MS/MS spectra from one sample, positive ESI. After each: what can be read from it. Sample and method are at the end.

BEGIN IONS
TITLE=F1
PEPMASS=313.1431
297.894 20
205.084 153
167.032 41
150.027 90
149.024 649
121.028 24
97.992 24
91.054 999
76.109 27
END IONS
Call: [M+H]+ of C19H20O4; a weak lead is Benzyl butyl phthalate, CCCCOC(=O)c1ccccc1C(=O)OCc1ccccc1 or something close to it. Class: Benzene and substituted derivatives. A better scan would help confirm this. (p = 0.52). RT 536 s.
Possible structures for C19H20O4 [M+H]+ (probability): Benzyl butyl phthalate, CCCCOC(=O)c1ccccc1C(=O)OCc1ccccc1 (52%); other (48%)

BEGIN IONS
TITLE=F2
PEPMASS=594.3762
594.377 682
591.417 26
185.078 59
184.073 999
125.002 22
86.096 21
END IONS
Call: A weak lead: PC 21:1;O, C29H56NO9P, [M+H]+. (p = 0.53). RT 538 s.

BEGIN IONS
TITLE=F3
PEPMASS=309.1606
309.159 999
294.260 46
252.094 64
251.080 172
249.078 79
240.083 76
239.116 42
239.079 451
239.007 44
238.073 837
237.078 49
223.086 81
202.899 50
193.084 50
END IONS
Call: Likely formula C19H20N2O2 ([M+H]+, ion C19H21N2O2+). A better scan would help confirm this. (p = 0.85). RT 540 s.
Possible structures for C19H20N2O2 [M+H]+ (probability): CC(C)CCOc1ccc(-c2cnc(-c3cccnc3)o2)cc1 (in silico) (6%); 1-amino-4-(pentylamino)anthracene-9,10-dione, CCCCCNc1ccc(N)c2c1C(=O)c1ccccc1C2=O (5%); other (89%)

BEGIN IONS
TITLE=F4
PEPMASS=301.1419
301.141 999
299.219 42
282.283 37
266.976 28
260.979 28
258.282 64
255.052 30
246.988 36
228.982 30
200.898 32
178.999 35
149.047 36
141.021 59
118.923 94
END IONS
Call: Ion formula probably C16H22NaO4+. Another ion of the same compound would help confirm this. RT 543 s.

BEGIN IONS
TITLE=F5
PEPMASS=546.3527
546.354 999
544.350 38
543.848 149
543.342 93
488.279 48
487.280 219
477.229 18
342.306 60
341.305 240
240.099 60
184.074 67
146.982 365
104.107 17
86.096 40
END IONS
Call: Precursor loses C3H9N to 487.280. Likely the lipid LPC 18:0 (C26H54NO7P, [M+Na]+). (p = 0.74). RT 547 s.

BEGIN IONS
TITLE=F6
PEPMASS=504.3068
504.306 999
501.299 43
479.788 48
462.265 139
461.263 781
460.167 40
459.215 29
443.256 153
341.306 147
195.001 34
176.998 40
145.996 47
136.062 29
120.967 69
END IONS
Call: A weak lead: LPE 18:0, C23H48NO7P, [M+Na]+. A better scan would help confirm this. (p = 0.69). RT 552 s.

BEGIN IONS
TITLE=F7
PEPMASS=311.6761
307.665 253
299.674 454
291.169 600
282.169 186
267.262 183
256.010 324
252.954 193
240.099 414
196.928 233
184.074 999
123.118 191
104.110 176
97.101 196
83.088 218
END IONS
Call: Unassigned. RT 555 s.

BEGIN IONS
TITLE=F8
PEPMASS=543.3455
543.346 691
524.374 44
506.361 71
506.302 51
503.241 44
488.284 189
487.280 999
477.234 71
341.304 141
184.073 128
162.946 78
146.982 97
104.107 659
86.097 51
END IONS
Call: Precursor loses C4H8 to 487.280. RT 557 s.

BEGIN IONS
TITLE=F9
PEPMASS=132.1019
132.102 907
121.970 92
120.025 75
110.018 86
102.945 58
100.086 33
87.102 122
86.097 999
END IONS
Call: Precursor loses CH2O2 to 86.097. Likely formula C6H13NO2 ([M+H]+, ion C6H14NO2+). Class: Carboxylic acids and derivatives. A better scan would help confirm this. (p = 0.92). RT 559 s.
Possible structures for C6H13NO2 [M+H]+ (probability): Leucine, CC(C)CC(N)C(=O)O (45%); Isoleucine, CCC(C)C(N)C(=O)O (7%); other (48%)

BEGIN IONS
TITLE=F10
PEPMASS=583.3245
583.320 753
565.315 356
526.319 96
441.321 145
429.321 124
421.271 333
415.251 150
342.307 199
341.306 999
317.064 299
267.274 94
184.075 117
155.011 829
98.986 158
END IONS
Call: Precursor loses H2O to 565.315, C6H10O5 to 421.271. Likely the lipid LPI 18:0 (C27H53O12P, [M+H-H2O]+). A better scan would help confirm this. (p = 0.79). RT 561 s.

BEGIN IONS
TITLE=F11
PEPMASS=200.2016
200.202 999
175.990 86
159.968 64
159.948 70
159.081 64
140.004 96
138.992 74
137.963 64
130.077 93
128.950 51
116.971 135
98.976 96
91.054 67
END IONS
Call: Ion formula probably C12H26NO+. A better scan would help confirm this. RT 563 s.

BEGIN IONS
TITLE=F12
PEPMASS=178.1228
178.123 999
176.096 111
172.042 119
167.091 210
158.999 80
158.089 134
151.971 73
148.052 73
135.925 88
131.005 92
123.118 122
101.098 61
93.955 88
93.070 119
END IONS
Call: Ion formula probably C11H16NO+. RT 572 s.

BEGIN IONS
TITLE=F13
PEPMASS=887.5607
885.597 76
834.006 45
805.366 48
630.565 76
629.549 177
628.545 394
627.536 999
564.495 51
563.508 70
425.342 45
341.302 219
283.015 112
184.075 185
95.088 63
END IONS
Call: A weak lead: PI 38:4, C47H83O13P, [M+H]+. (p = 0.58). RT 574 s.

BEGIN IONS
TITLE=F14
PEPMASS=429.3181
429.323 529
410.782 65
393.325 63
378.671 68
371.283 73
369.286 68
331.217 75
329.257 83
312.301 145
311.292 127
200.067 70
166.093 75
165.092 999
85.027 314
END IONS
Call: Not annotated. RT 574 s.

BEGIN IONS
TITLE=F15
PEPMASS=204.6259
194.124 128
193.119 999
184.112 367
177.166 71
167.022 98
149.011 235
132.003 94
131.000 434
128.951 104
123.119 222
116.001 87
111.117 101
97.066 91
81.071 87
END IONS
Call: No confident match or formula. RT 576 s.

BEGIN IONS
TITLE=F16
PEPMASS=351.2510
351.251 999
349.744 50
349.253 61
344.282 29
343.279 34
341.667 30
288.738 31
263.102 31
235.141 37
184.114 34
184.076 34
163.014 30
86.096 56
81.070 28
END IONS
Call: No annotation. RT 576 s.

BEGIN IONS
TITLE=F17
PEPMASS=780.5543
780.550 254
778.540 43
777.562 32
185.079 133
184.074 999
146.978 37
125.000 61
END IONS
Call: Likely the lipid PC 36:5 (C44H78NO8P, [M+H]+). A better scan would help confirm this. (p = 0.73). RT 579 s.

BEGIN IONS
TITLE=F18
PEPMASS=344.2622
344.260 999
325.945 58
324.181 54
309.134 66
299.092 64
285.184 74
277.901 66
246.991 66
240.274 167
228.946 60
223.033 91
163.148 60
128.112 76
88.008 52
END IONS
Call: Ion formula probably C19H38NO2S+. A better scan would help confirm this. RT 579 s.

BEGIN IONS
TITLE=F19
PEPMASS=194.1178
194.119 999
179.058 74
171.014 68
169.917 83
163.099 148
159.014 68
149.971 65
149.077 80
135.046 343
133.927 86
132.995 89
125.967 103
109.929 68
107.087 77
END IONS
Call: Ion formula probably C11H16NO2+. RT 581 s.

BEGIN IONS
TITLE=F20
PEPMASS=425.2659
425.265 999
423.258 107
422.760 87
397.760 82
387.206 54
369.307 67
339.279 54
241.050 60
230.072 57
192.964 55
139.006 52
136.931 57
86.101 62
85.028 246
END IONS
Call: Ion formula probably C25H38NaO4+. Another ion of the same compound would help confirm this. RT 582 s.

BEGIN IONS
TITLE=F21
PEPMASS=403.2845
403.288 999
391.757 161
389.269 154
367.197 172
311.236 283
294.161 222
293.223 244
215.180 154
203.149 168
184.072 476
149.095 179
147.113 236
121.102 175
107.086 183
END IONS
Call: No confident match or formula. RT 588 s.

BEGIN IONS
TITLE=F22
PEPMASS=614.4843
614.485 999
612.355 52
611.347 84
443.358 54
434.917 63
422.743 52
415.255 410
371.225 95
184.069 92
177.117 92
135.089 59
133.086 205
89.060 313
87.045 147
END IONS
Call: Ion formula probably C31H68NO10+. RT 589 s.

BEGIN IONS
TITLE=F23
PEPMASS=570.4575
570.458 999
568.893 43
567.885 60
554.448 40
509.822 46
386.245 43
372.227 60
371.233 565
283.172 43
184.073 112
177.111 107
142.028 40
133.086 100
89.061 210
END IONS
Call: Ion formula probably C29H64NO9+. RT 591 s.

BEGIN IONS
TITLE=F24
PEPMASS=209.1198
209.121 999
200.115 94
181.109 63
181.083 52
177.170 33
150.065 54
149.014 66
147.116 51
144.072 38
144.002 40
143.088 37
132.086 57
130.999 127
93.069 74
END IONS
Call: No annotation. RT 591 s.

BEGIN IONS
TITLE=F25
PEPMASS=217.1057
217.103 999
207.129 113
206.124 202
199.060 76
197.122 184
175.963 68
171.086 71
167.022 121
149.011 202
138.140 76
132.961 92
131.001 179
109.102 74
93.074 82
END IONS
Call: Unassigned. RT 591 s.

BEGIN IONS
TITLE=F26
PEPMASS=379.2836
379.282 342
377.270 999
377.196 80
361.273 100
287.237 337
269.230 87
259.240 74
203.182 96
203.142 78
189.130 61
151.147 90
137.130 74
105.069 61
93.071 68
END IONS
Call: The ion is C23H39O4+. A better scan would help confirm this. RT 592 s.

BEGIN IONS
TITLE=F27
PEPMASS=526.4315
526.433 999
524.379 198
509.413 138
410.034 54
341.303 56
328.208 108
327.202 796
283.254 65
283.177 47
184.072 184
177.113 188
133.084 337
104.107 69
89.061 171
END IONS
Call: Ion formula probably C27H60NO8+. (p = 0.56). RT 592 s.

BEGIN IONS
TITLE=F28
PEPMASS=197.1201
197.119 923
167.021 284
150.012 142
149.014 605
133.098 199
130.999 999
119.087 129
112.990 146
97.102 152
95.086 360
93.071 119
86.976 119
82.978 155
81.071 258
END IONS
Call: Not annotated. RT 594 s.

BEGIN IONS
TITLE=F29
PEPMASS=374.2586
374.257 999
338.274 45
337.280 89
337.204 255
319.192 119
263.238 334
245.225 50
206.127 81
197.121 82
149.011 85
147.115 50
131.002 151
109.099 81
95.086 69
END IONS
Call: Unassigned. RT 595 s.

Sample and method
Mass spectrometer: maXis
Preparation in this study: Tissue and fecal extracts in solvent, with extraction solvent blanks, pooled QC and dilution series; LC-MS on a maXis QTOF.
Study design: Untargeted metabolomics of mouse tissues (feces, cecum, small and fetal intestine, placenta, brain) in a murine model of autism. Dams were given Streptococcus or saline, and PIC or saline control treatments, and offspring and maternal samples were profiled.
Run type: pooled QC
Data set: CalTech murine model autism study
Accession: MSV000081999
